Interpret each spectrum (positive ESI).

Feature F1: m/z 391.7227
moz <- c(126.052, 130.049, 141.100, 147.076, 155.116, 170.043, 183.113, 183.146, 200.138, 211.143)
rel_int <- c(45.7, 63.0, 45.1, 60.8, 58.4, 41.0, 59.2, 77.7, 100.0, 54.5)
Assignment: Formula: undetermined. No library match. Retention time: 3.5 min.

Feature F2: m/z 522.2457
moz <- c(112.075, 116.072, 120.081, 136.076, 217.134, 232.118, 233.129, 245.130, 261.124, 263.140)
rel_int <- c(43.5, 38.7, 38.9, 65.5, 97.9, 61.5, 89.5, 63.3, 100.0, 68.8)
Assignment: Small ions: 136.076 C8H10NO+, 120.081 C8H10N+. Formula candidates: C23H41NO10P+, score 0.16. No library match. Retention time: 4.0 min.

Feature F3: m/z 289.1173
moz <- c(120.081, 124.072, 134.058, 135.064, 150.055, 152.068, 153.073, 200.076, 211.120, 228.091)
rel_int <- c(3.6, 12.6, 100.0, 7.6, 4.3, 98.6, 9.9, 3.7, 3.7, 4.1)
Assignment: Main product ions: 152.068 C8H10NO2+, 150.055 C8H8NO2+, 134.058 C8H8NO+. Ion formula probably C15H17N2O4+. Retention time: 2.0 min.
Chance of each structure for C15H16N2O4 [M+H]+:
  Cc1ncc(CO)c(CNc2ccc(C(=O)O)cc2)c1O, p=8%
  Cc1ncc(CO)c(CNc2ccccc2C(=O)O)c1O, p=3%
  none of these, p=89%

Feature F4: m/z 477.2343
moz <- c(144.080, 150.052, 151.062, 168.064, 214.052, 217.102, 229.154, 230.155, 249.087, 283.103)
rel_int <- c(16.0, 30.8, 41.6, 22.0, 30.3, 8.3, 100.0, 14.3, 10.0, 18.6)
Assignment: Fragments: 229.154 C11H21N2O3+, 214.052 C9H12NO3S+, 168.064 C8H10NO3+, 144.080 C10H10N+. Ion C20H37N4O7S+, likely [M+H]+ of C20H36N4O7S; structure open. Retention time: 1.8 min.
Chance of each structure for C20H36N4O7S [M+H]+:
  CCC(C)C(NC(=O)C1CCCN1C(=O)C(CCS(C)=O)NC(=O)C(N)C(C)O)C(=O)O (in silico), p=8%
  CC(C)CC(NC(=O)C1CCCN1C(=O)C(CCS(C)=O)NC(=O)C(N)C(C)O)C(=O)O (in silico), p=3%
  none of these, p=89%

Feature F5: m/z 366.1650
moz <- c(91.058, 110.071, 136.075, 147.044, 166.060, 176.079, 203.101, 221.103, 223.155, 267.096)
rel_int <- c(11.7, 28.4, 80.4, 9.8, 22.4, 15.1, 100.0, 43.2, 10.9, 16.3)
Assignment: Assigned ions: 203.101 C8H15N2O4+, 166.060 C7H8N3O2+, 136.075 C8H10NO+, 110.071 C5H8N3+. Ion C17H24N3O6+, likely [M+H]+ of C17H23N3O6; structure open. Retention time: 0.8 min.

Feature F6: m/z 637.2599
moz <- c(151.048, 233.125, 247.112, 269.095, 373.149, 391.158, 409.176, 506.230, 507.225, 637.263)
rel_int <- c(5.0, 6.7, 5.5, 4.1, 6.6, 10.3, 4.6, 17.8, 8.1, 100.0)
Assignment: Ion C26H42N6NaO9S+, likely [M+Na]+ of C26H42N6O9S; structure open. This ion alone may not settle the call. Retention time: 2.0 min.

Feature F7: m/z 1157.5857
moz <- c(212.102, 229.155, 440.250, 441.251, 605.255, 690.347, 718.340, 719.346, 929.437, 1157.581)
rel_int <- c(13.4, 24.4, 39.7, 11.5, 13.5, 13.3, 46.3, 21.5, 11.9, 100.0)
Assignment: Ion formula probably C53H81N12O17+. Retention time: 4.7 min.

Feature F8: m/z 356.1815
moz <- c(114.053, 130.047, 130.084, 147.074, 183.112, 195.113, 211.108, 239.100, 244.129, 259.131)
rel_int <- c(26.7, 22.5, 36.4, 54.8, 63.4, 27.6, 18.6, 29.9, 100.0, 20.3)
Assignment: Small ions: 147.074 C5H11N2O3+. Formula: undetermined. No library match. Retention time: 0.8 min.

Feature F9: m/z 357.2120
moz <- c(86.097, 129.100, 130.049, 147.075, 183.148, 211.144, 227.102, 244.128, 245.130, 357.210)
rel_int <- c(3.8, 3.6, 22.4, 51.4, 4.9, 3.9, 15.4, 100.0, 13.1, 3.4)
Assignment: Peaks explained: 244.128 C10H18N3O4+, 147.075 C5H11N2O3+, 130.049 C5H8NO3+. Tentatively Ile-Pro-Gln, CCC(C)C(N)C(=O)N1CCCC1C(=O)NC(CCC(N)=O)C(=O)O or a related isomer (C16H28N4O5, [M+H]+). Retention time: 0.7 min.
Chance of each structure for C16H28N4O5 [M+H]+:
  Ile-Pro-Gln, CCC(C)C(N)C(=O)N1CCCC1C(=O)NC(CCC(N)=O)C(=O)O, p=38%
  Leu-Pro-Gln, CC(C)CC(N)C(=O)N1CCCC1C(=O)NC(CCC(N)=O)C(=O)O, p=20%
  none of these, p=42%

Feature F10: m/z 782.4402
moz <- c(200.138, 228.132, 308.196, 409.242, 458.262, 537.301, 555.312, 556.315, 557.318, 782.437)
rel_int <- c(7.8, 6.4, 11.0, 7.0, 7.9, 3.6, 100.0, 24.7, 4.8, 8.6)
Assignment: Tentatively CCC(C)C(NC(=O)C(N)CC(N)=O)C(=O)N1CCCC1C(=O)N1CCCC1C(=O)NC(CC(C)C)C(=O)NC(C(=O)NC(CCC(N)=O)C(=O)O)C(C)O or a related isomer (C35H59N9O11, [M+H]+). Retention time: 3.5 min.
Chance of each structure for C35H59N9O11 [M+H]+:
  CCC(C)C(NC(=O)C(N)CC(N)=O)C(=O)N1CCCC1C(=O)N1CCCC1C(=O)NC(CC(C)C)C(=O)NC(C(=O)NC(CCC(N)=O)C(=O)O)C(C)O, p=26%
  none of these, p=74%

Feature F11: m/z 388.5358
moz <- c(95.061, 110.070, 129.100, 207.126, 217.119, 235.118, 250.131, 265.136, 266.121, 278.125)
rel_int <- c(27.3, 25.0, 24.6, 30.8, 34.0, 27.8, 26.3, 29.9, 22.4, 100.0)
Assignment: Small ions: 95.061 C5H7N2+. Formula: undetermined. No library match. Retention time: 2.7 min.

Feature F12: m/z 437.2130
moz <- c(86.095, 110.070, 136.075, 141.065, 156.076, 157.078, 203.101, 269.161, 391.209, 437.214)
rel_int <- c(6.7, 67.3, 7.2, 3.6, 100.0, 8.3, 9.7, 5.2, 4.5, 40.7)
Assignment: Small ions: 86.095 C5H12N+. Formula: undetermined. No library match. Retention time: 0.8 min.

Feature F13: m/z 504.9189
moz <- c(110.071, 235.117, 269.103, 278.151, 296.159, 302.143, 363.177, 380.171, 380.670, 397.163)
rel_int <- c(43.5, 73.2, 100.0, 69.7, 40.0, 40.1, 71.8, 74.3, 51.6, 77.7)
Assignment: Formula: undetermined. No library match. Retention time: 3.6 min.

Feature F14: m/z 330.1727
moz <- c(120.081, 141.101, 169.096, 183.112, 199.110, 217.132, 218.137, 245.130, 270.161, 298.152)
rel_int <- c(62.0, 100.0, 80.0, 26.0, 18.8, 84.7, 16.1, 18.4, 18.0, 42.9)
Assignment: Small ions: 120.081 C8H10N+. Formula: undetermined. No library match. Retention time: 4.1 min.

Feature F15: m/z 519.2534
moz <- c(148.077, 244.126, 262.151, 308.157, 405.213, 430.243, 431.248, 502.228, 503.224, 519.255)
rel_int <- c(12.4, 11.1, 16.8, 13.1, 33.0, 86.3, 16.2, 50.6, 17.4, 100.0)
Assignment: Tentatively CCC(C)C(NC(=O)C1CCCN1C(=O)CN)C(=O)N1CCCC1C(=O)NC(CC(N)=O)C(=O)O or a related isomer (C22H36N6O7, [M+Na]+). This ion alone may not settle the call. Retention time: 2.3 min.

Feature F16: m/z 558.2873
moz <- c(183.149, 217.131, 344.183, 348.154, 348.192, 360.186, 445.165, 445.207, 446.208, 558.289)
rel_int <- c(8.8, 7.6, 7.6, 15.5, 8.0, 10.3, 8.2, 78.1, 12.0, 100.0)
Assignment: Ion C26H41N5NaO7+, likely [M+Na]+ of C26H41N5O7; structure open. Class: Polypeptides. This ion alone may not settle the call. Retention time: 4.8 min.

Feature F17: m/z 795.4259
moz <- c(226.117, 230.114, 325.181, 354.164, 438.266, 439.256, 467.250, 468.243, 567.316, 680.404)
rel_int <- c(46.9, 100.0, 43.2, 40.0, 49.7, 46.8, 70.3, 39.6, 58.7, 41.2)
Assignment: Formula: undetermined. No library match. Retention time: 4.5 min.

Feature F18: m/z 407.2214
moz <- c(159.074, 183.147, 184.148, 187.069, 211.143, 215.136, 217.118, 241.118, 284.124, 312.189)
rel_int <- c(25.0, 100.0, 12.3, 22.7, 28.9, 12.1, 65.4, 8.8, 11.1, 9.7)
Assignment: Formula: undetermined. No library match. Retention time: 3.4 min.

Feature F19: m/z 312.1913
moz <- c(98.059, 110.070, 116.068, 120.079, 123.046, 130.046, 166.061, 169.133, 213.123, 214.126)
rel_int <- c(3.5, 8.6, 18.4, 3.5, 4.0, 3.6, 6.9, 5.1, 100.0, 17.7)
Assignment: Fragment formulas: 213.123 C10H17N2O3+, 116.068 C5H10NO2+. Likely Val-pro-pro, CC(C)C(N)C(=O)N1CCCC1C(=O)N1CCCC1C(=O)O or a close isomer (C15H25N3O4, [M+H]+). Retention time: 0.5 min.
Chance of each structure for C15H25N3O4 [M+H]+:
  Val-pro-pro, CC(C)C(N)C(=O)N1CCCC1C(=O)N1CCCC1C(=O)O, p=82%
  none of these, p=18%

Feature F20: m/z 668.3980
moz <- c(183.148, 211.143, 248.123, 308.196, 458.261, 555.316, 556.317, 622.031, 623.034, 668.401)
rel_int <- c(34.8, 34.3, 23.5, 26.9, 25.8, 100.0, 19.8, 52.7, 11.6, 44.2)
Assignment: Peaks explained: 555.316 C30H43N4O6+, 211.143 C11H19N2O2+, 183.148 C10H19N2O+. Tentatively CCC(C)C(N)C(=O)N1CCCC1C(=O)N1CCCC1C(=O)NC(CC(C)C)C(=O)NC(C(=O)NC(CCC(N)=O)C(=O)O)C(C)O or a related isomer (C31H53N7O9, [M+H]+). Retention time: 3.6 min.
Chance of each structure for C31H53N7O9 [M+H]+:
  CCC(C)C(N)C(=O)N1CCCC1C(=O)N1CCCC1C(=O)NC(CC(C)C)C(=O)NC(C(=O)NC(CCC(N)=O)C(=O)O)C(C)O, p=37%
  CCC(C)C(N)C(=O)N1CCCC1C(=O)N1CCCC1C(=O)NC(C(=O)NC(C(=O)NC(CCC(N)=O)C(=O)O)C(C)O)C(C)CC (in silico), p=3%
  none of these, p=60%

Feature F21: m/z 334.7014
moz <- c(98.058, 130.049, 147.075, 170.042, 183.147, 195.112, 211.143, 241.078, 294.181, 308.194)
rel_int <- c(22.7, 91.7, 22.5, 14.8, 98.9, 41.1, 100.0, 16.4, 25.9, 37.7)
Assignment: Small ions: 130.049 C5H8NO3+. Formula: undetermined. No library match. Retention time: 3.4 min.

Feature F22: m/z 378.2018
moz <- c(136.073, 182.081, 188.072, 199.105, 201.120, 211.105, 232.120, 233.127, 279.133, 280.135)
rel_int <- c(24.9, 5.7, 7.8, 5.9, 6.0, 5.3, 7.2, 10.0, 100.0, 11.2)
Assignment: Ion C19H28N3O5+, likely [M+H]+ of C19H27N3O5; structure open. Class: Carboxylic acids and derivatives. This scan alone may not settle the call. Retention time: 2.4 min.
Chance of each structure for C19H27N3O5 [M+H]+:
  Val-Pro-Tyr, CC(C)C(N)C(=O)N1CCCC1C(=O)NC(Cc1ccc(O)cc1)C(=O)O, p=48%
  none of these, p=52%

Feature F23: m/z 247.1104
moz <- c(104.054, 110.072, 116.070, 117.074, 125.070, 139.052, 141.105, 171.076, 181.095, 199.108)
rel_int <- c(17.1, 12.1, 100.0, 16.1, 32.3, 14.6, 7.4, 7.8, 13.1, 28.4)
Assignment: Losses from the precursor: CH4S to 199.108. Tentatively Methionylproline, CSCCC(N)C(=O)N1CCCC1C(=O)O or a related isomer (C10H18N2O3S, [M+H]+). This scan alone may not settle the call. Retention time: 0.7 min.
Chance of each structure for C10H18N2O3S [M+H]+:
  Methionylproline, CSCCC(N)C(=O)N1CCCC1C(=O)O, p=67%
  none of these, p=33%

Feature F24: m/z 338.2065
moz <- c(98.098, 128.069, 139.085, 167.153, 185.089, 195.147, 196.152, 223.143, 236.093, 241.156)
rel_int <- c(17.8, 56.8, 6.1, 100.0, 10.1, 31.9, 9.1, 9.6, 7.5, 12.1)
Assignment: Formula candidates: C17H28N3O4+, score 0.41. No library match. Retention time: 3.4 min.

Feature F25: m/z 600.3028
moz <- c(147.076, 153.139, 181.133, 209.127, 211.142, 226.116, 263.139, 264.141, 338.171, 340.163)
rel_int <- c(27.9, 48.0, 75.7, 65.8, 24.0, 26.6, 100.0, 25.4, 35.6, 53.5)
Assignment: Small ions: 153.139 C9H17N2+. Formula: undetermined. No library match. Retention time: 4.2 min.

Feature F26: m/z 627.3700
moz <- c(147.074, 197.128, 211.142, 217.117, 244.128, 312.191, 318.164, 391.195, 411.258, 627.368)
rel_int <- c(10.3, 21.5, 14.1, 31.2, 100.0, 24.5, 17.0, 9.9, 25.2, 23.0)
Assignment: Main product ions: 318.164 C13H24N3O6+, 312.191 C15H26N3O4+, 244.128 C10H18N3O4+, 211.142 C11H19N2O2+, 197.128 C10H17N2O2+. Tentatively CCC(C)C(NC(=O)C1CCCN1C(=O)C(N)C(C)C)C(=O)NC(C(=O)N1CCCC1C(=O)NC(C(=O)O)C(C)O)C(C)O or a related isomer (C29H50N6O9, [M+H]+). Retention time: 3.0 min.
Chance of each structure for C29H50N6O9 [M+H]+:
  CCC(C)C(NC(=O)C1CCCN1C(=O)C(N)C(C)C)C(=O)NC(C(=O)N1CCCC1C(=O)NC(C(=O)O)C(C)O)C(C)O, p=38%
  CC(C)CC(NC(=O)C1CCCN1C(=O)C(N)C(C)C)C(=O)NC(C(=O)N1CCCC1C(=O)NC(C(=O)O)C(C)O)C(C)O (in silico), p=4%
  none of these, p=58%

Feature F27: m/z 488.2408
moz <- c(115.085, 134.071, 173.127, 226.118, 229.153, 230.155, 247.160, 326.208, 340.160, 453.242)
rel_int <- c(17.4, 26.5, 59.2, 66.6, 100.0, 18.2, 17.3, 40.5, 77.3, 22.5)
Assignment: Small ions: 115.085 C5H11N2O+. Formula: undetermined. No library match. Retention time: 4.5 min.

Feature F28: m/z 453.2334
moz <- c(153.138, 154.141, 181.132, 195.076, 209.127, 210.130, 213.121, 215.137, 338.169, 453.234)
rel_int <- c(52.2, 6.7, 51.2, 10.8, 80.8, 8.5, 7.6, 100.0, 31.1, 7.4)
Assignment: Ion C21H33N4O7+, likely [M+H]+ of C21H32N4O7; structure open. This scan alone may not settle the call. Retention time: 2.4 min.

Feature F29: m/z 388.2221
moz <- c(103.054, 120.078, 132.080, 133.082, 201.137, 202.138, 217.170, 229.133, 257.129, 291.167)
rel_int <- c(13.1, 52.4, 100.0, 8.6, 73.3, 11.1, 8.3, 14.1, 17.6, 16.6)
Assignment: Fragments: 257.129 C20H17+, 201.137 C13H17N2+, 132.080 C9H10N+. Ion C21H30N3O4+, likely [M+H]+ of C21H29N3O4; structure open. Retention time: 4.3 min.

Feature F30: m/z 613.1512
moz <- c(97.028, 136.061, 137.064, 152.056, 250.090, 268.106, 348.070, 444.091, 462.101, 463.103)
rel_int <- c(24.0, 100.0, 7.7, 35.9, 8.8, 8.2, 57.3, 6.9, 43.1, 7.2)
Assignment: Ion C20H26N10O11P+, likely [M+H]+ of C20H25N10O11P; structure open. Class: Purine nucleotides. Retention time: 0.6 min.
Chance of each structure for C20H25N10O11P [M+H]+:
  Nc1nc2c(ncn2C2OC(CO)C(OP(=O)(O)OCC3OC(n4cnc5c(N)ncnc54)C(O)C3O)C2O)c(=O)[nH]1, p=14%
  Nc1nc2c(ncn2C2OC(CO)C(O)C2OP(=O)(O)OCC2OC(n3cnc4c(N)ncnc43)C(O)C2O)c(=O)[nH]1, p=10%
  Nc1nc2c(ncn2C2OC(COP(=O)(O)OC3C(CO)OC(n4cnc5c(N)ncnc54)C3O)C(O)C2O)c(=O)[nH]1, p=8%
  none of these, p=68%

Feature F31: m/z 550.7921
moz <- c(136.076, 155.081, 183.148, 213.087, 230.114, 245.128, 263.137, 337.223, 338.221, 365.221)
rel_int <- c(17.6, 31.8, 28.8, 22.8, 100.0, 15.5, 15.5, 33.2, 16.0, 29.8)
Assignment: Small ions: 136.076 C8H10NO+. Formula: undetermined. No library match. Retention time: 4.7 min.

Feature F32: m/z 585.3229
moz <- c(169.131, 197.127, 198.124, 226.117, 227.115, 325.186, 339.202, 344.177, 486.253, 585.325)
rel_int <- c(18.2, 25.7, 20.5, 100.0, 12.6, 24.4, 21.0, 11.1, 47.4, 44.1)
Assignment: Fragment formulas: 486.253 C21H36N5O8+, 226.117 C10H16N3O3+, 197.127 C10H17N2O2+. Tentatively CC(C)CC(NC(=O)C(CCC(N)=O)NC(=O)C1CCCN1C(=O)C(N)C(C)C)C(=O)NC(CCC(=O)O)C(=O)O or a related isomer (C26H44N6O9, [M+H]+). Class: Polypeptides. Retention time: 3.1 min.
Chance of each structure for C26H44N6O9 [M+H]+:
  CC(C)CC(NC(=O)C(CCC(N)=O)NC(=O)C1CCCN1C(=O)C(N)C(C)C)C(=O)NC(CCC(=O)O)C(=O)O, p=22%
  CCC(C)C(NC(=O)C(CCC(N)=O)NC(=O)C1CCCN1C(=O)C(N)C(C)C)C(=O)NC(CCC(=O)O)C(=O)O (in silico), p=4%
  none of these, p=74%

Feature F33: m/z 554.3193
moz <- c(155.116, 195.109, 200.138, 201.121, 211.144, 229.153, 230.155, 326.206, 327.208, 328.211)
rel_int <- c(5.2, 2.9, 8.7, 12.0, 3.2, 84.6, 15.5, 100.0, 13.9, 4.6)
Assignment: Fragments: 326.206 C16H28N3O4+, 229.153 C11H21N2O3+, 201.121 C9H17N2O3+, 200.138 C9H18N3O2+. Ion C26H44N5O8+, likely [M+H]+ of C26H43N5O8; structure open. Class: Polypeptides. Retention time: 4.0 min.
Chance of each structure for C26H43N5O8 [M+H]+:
  CCC(C)C(NC(=O)C1CCCN1C(=O)C1CCCN1C(=O)C(NC(=O)C(N)CC(=O)O)C(C)CC)C(=O)O (in silico), p=8%
  CCC(C)C(NC(=O)C(N)CC(=O)O)C(=O)N1CCCC1C(=O)N1CCCC1C(=O)NC(CC(C)C)C(=O)O (in silico), p=3%
  none of these, p=89%

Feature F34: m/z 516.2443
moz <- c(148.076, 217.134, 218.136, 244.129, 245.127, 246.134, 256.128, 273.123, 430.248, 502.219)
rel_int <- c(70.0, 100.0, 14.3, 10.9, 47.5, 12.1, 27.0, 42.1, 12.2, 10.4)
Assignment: Main product ions: 245.127 C14H17N2O2+, 217.134 C13H17N2O+, 148.076 C9H10NO+. Ion formula probably C25H34N5O7+. Retention time: 2.3 min.

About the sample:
Species: Staphylococcus aureus
Instrument: impact
This injection: time: 3.5 h; method: positive polarity, MS2; strain: LAC; medium: RPMI + 10% LB
Study: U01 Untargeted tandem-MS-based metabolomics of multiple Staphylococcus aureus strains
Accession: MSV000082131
